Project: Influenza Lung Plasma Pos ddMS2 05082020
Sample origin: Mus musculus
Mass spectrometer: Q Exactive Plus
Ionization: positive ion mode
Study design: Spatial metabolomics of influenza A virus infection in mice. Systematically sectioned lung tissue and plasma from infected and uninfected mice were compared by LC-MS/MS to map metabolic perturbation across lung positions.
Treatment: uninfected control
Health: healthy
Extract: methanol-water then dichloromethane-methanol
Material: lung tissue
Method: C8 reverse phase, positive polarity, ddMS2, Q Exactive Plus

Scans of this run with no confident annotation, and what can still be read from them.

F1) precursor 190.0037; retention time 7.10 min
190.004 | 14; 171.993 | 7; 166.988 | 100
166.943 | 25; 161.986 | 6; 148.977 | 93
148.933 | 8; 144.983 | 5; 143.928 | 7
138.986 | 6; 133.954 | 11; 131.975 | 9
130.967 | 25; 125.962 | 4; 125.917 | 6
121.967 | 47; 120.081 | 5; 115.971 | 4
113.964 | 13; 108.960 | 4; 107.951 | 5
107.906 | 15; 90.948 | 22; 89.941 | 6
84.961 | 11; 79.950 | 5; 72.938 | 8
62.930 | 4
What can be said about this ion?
Likely inorganic or metal-containing ion. Estimated probability 0.80.

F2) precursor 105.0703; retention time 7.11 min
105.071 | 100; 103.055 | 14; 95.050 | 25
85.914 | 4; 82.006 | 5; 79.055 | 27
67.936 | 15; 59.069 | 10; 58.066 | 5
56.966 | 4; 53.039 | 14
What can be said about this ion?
Composition C8H9+; not identified further.

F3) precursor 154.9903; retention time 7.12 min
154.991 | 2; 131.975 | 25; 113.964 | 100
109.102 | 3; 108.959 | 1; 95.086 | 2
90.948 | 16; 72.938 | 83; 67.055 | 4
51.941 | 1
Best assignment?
Likely inorganic or metal-containing ion. Estimated probability 0.80.

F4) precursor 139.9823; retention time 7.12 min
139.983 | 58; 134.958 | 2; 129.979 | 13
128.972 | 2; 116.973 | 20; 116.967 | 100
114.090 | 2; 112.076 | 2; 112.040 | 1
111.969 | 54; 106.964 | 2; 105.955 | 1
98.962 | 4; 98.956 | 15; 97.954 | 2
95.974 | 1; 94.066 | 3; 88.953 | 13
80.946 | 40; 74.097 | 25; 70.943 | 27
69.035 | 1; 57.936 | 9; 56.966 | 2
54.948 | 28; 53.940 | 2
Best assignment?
Likely inorganic or metal-containing ion. Estimated probability 0.80.

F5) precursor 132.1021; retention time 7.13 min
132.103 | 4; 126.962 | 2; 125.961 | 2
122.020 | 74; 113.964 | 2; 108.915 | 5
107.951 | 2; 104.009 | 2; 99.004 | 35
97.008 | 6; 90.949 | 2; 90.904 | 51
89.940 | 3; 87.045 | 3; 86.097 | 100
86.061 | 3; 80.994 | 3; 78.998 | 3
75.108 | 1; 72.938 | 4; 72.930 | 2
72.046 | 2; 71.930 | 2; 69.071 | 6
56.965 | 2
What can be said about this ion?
Likely formula C6H13NO2 ([M+H]+, ion C6H14NO2+). Much of the strong signal is not assigned to this ion.

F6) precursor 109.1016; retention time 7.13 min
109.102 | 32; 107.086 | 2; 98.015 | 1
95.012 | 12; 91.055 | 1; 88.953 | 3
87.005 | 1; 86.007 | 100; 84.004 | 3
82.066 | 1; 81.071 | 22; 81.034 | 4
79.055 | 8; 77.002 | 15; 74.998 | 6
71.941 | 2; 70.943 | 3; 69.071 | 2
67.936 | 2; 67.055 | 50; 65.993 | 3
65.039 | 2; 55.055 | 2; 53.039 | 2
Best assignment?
Tentative composition C8H13+. Much of the strong signal is not assigned to this ion.

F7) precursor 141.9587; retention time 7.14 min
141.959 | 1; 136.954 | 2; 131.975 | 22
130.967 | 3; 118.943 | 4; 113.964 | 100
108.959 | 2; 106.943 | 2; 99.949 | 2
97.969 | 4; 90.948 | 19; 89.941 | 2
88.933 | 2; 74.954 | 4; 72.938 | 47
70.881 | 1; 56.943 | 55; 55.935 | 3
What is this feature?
Likely inorganic or metal-containing ion. Estimated probability 0.80.

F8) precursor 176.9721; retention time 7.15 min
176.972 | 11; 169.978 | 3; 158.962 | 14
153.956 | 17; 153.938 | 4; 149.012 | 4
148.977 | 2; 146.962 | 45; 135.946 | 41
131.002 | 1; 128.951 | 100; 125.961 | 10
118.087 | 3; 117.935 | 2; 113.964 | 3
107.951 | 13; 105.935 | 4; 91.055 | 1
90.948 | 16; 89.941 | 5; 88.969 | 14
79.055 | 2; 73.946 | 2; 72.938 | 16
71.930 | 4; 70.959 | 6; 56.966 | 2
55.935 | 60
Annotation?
Likely inorganic or metal-containing ion. Estimated probability 0.80.

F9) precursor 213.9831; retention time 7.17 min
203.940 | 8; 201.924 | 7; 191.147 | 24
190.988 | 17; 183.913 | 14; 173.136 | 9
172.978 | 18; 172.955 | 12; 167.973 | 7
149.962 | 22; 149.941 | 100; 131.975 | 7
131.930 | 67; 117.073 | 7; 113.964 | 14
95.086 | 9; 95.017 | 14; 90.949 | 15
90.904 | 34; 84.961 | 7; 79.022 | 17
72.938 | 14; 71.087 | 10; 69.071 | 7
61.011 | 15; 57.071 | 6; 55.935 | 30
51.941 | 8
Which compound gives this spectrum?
Likely inorganic or metal-containing ion. Estimated probability 0.80.

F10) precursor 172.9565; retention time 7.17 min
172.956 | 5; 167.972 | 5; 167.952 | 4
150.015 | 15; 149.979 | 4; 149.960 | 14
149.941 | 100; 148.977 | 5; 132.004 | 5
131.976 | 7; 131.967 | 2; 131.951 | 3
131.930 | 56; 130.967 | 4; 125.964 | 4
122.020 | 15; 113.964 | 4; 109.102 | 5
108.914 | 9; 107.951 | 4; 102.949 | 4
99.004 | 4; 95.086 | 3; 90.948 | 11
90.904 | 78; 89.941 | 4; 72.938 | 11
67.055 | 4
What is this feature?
Likely inorganic or metal-containing ion. Estimated probability 0.80.

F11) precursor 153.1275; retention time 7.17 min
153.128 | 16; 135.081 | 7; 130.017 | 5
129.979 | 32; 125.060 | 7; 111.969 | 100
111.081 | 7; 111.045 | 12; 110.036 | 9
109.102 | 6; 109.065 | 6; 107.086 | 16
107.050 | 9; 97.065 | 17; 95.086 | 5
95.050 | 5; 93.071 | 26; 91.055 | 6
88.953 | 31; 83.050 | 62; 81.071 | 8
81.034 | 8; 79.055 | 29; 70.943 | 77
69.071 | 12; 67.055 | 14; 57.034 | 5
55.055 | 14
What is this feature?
Likely formula C10H16O ([M+H]+, ion C10H17O+). Much of the strong signal is not assigned to this ion.

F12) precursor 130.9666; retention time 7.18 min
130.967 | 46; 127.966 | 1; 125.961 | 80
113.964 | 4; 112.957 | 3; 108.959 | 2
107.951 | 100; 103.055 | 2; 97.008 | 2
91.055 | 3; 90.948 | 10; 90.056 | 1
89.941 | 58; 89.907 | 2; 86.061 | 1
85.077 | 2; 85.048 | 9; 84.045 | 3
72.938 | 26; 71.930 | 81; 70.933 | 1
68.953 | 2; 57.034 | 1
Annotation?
Likely inorganic or metal-containing ion. Estimated probability 0.80.

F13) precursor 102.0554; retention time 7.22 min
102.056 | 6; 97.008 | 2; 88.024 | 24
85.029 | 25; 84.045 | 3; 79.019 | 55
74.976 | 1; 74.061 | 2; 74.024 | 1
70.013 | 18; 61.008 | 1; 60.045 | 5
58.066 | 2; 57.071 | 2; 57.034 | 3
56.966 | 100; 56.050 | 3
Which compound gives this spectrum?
Tentative composition C4H8NO2+. Much of the strong signal is not assigned to this ion.

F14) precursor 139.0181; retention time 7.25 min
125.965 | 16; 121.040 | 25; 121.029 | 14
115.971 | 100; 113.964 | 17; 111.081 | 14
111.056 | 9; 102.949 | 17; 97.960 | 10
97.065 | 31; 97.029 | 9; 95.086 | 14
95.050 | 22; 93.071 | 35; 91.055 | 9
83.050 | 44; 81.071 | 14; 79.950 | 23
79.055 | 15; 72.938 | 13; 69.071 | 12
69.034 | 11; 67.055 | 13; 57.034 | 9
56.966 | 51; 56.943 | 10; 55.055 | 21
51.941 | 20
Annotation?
By mass alone: 57.034 C3H5O+, 55.055 C4H7+.

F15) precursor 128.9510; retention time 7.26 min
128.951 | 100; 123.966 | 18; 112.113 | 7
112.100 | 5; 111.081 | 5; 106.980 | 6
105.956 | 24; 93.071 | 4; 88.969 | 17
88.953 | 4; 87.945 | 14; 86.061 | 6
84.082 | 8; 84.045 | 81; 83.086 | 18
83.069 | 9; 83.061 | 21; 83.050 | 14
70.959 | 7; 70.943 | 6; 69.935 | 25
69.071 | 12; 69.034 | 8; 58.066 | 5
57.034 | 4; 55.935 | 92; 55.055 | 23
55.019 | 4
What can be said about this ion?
Tentative composition C2H3Cl2O2+. Much of the strong signal is not assigned to this ion.

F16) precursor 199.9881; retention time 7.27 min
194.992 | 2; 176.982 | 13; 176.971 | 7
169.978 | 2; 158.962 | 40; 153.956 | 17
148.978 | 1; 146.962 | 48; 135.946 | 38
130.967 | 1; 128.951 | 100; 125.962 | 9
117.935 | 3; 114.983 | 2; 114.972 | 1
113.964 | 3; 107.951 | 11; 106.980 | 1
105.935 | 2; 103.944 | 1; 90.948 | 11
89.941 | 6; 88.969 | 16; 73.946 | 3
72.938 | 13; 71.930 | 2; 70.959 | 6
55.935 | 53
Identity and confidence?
Likely inorganic or metal-containing ion. Estimated probability 0.80.

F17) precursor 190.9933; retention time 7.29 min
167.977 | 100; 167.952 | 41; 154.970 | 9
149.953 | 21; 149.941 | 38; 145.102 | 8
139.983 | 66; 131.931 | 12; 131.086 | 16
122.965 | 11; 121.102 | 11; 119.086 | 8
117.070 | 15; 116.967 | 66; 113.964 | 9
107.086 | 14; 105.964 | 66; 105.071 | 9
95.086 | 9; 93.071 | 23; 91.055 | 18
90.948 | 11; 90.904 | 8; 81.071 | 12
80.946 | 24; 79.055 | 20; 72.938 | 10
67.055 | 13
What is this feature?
Likely inorganic or metal-containing ion. Estimated probability 0.80.

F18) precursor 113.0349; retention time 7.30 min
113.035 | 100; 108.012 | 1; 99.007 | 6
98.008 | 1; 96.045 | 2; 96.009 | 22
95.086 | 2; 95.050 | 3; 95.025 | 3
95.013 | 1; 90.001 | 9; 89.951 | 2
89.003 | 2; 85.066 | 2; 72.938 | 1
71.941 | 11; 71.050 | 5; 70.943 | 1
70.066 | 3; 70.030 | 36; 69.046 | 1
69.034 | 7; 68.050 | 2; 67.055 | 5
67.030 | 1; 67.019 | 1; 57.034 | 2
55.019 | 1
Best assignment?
Likely Uracil, O=c1cc[nH]c(=O)[nH]1 (C4H4N2O2, [M+H]+). Estimated probability 0.73.
Structure candidates for C4H4N2O2 [M+H]+, most likely first: Uracil, O=c1cc[nH]c(=O)[nH]1 0.73; none of these 0.27
Peak assignments: m/z 57.034 C3H5O+; m/z 70.030 C3H4NO+; m/z 95.025 C4H3N2O+; m/z 96.009 C4H2NO2+; m/z 113.035 C4H5N2O2+ precursor

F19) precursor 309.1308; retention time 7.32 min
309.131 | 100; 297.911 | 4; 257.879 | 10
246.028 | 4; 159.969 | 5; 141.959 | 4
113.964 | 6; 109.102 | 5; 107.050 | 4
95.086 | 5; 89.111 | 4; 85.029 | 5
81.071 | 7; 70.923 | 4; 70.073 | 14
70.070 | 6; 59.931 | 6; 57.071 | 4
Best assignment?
Tentative composition C14H22NaO6+. This ion alone may not settle the call.
